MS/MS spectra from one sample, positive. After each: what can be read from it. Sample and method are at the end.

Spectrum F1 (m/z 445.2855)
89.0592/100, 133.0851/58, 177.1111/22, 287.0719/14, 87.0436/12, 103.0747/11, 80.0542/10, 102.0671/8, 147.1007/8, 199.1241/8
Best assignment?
Low-mass fragments fit 147.1007 C7H15O3+, 133.0851 C6H13O3+, 103.0747 C5H11O2+, 89.0592 C4H9O2+, 87.0436 C4H7O2+. Commonly read as 133.0851 (polyethylene glycol unit), 89.0592 (polyethylene glycol unit), though other structures fit. Retention time: 5.1 min.

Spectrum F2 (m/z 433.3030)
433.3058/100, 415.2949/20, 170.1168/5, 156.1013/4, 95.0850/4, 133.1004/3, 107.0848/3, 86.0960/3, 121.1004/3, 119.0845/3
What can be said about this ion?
Likely formula C25H40N2O4 ([M+H]+, ion C25H41N2O4+). Estimated probability 0.73. Retention time: 4.8 min.
Peak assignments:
- m/z 433.3058 C25H41N2O4+ precursor
- m/z 170.1168 C9H16NO2+
- m/z 156.1013 C8H14NO2+
- m/z 133.1004 C10H13+
- m/z 121.1004 C9H13+
- m/z 119.0845 C9H11+
- m/z 107.0848 C8H11+
- m/z 95.0850 C7H11+
- m/z 86.0960 C5H12N+

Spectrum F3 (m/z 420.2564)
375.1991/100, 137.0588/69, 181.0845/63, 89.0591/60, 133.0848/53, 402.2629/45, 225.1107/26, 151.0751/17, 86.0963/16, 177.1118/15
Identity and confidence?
Tentative composition C20H38NO8+. Estimated probability 0.78. Retention time: 4.8 min.
Peak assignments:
- m/z 375.1991 C18H31O8+ (loss of C2H7N)
- m/z 225.1107 C12H17O4+ (loss of C8H21NO4)
- m/z 181.0845 C10H13O3+
- m/z 177.1118 C8H17O4+
- m/z 151.0751 C9H11O2+
- m/z 137.0588 C8H9O2+
- m/z 133.0848 C6H13O3+
- m/z 89.0591 C4H9O2+
- m/z 86.0963 C5H12N+

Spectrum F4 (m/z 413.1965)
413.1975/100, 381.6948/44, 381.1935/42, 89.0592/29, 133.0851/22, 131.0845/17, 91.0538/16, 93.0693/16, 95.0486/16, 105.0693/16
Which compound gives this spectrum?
Low-mass fragments fit 133.0851 C6H13O3+, 131.0845 C10H11+, 105.0693 C8H9+, 95.0486 C6H7O+, 93.0693 C7H9+, 91.0538 C7H7+, 89.0592 C4H9O2+. Commonly read as 133.0851 (polyethylene glycol unit), 91.0538 (benzyl or tropylium), 89.0592 (polyethylene glycol unit), though other structures fit. Retention time: 4.8 min.

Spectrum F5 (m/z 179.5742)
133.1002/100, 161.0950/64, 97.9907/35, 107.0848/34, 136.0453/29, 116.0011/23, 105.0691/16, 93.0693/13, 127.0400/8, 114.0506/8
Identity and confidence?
Unassigned. Retention time: 4.7 min.

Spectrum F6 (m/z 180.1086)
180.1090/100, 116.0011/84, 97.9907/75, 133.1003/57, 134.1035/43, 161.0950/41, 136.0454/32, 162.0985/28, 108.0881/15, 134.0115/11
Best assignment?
Ion formula C11H15O2+; adduct and structure open. What was isolated is the M+1 isotope of that ion. Retention time: 4.7 min.

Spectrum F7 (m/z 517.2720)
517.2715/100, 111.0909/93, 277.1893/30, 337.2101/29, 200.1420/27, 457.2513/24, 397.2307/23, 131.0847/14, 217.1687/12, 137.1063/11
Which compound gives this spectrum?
Likely formula C24H40N2O10 ([M+H]+, ion C24H41N2O10+). Estimated probability 0.72. Retention time: 4.8 min.
Peak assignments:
- m/z 517.2715 C24H41N2O10+ precursor
- m/z 457.2513 C22H37N2O8+ (loss of C2H4O2)
- m/z 397.2307 C20H33N2O6+ (loss of C4H8O4)
- m/z 337.2101 C18H29N2O4+ (loss of C6H12O6)
- m/z 277.1893 C16H25N2O2+
- m/z 217.1687 C14H21N2+
- m/z 200.1420 C14H18N+
- m/z 137.1063 C8H13N2+
- m/z 131.0847 C10H11+
- m/z 111.0909 C6H11N2+

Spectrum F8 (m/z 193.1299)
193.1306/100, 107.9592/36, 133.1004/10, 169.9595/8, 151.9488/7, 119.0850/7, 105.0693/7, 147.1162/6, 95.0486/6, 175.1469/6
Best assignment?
Ion formula C9H18N2NaO+; adduct and structure open. Another ion of the same compound would help confirm this. Retention time: 5.3 min.

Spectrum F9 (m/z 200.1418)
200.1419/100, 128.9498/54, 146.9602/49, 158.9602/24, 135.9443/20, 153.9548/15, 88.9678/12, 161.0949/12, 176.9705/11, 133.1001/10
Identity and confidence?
Likely inorganic or metal-containing ion. Estimated probability 0.80. Retention time: 4.7 min.

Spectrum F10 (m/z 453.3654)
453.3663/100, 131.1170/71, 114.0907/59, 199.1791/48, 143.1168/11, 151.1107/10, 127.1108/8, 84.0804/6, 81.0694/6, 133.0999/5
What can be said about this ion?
Likely formula C26H48N2O4 ([M+H]+, ion C26H49N2O4+). Estimated probability 0.70. Retention time: 5.0 min.
Peak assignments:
- m/z 453.3663 C26H49N2O4+ precursor
- m/z 199.1791 C11H23N2O+
- m/z 151.1107 C10H15O+
- m/z 143.1168 C7H15N2O+
- m/z 133.0999 C10H13+
- m/z 131.1170 C6H15N2O+
- m/z 127.1108 C8H15O+
- m/z 114.0907 C6H12NO+
- m/z 84.0804 C5H10N+
- m/z 81.0694 C6H9+

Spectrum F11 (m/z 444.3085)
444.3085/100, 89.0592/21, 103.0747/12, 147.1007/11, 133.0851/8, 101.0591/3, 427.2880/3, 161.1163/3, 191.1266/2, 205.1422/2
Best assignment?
Low-mass fragments fit 161.1163 C8H17O3+, 147.1007 C7H15O3+, 133.0851 C6H13O3+, 103.0747 C5H11O2+, 101.0591 C5H9O2+, 89.0592 C4H9O2+. Commonly read as 133.0851 (polyethylene glycol unit), 89.0592 (polyethylene glycol unit), though other structures fit. Retention time: 5.1 min.

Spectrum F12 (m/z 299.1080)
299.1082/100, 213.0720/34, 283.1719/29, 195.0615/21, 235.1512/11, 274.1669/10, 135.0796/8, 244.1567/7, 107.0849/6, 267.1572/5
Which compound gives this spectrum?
Tentative composition C12H20NaO7+. Estimated probability 0.87. Retention time: 4.8 min.
Peak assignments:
- m/z 299.1082 C12H20NaO7+ precursor
- m/z 213.0720 C8H14NaO5+ (loss of C4H6O2)
- m/z 195.0615 C8H12NaO4+ (loss of C4H8O3)
- m/z 135.0796 C9H11O+ (loss of C3H9NaO6)
- m/z 107.0849 C8H11+ (loss of C4H9NaO7)

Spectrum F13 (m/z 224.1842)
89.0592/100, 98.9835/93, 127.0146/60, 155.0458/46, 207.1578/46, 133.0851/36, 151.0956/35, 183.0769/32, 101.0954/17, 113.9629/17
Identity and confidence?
Ion formula C10H26NO4+; adduct and structure open. Another ion of the same compound would help confirm this. Much of the strong signal is not assigned to this ion. Retention time: 5.0 min.

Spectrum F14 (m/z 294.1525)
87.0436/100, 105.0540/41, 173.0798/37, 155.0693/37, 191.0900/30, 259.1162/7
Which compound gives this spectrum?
Tentatively 3R-[3R-(3R-Hydroxybutyryloxy)-butyryloxy)buteric acid, CC(O)CC(=O)OC(C)CC(=O)OC(C)CC(=O)O (C12H20O7, [M+NH4]+). Likely class: Carboxylic acids and derivatives. Estimated probability 0.70. Retention time: 4.8 min.
Ranked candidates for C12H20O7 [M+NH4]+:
- 3R-[3R-(3R-Hydroxybutyryloxy)-butyryloxy)buteric acid, CC(O)CC(=O)OC(C)CC(=O)OC(C)CC(=O)O, p=70%
- none of these, p=30%
Peak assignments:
- m/z 259.1162 C12H19O6+ (loss of H2O + NH3)
- m/z 191.0900 C8H15O5+ (loss of C4H9NO2)
- m/z 173.0798 C8H13O4+ (loss of C4H11NO3)
- m/z 155.0693 C8H11O3+ (loss of C4H13NO4)
- m/z 105.0540 C4H9O3+ (loss of C8H15NO4)
- m/z 87.0436 C4H7O2+

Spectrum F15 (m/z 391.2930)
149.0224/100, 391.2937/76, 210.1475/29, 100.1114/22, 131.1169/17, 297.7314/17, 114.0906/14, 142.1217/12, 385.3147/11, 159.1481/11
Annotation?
Tentative composition C23H39N2O3+. This scan alone may not settle the call. Estimated probability 0.74. Retention time: 5.0 min.
Peak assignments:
- m/z 391.2937 C23H39N2O3+ precursor
- m/z 210.1475 C12H20NO2+ (loss of C11H19NO)
- m/z 159.1481 C8H19N2O+
- m/z 149.0224 C8H5O3+
- m/z 142.1217 C8H16NO+
- m/z 131.1169 C6H15N2O+
- m/z 114.0906 C6H12NO+
- m/z 100.1114 C6H14N+

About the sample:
Source given for the study: environmental samples
Acquired on: Q Exactive
Bloom: 3
Setting: BEAST 2018 mesocosm experiment
Material: sea spray aerosol
Project: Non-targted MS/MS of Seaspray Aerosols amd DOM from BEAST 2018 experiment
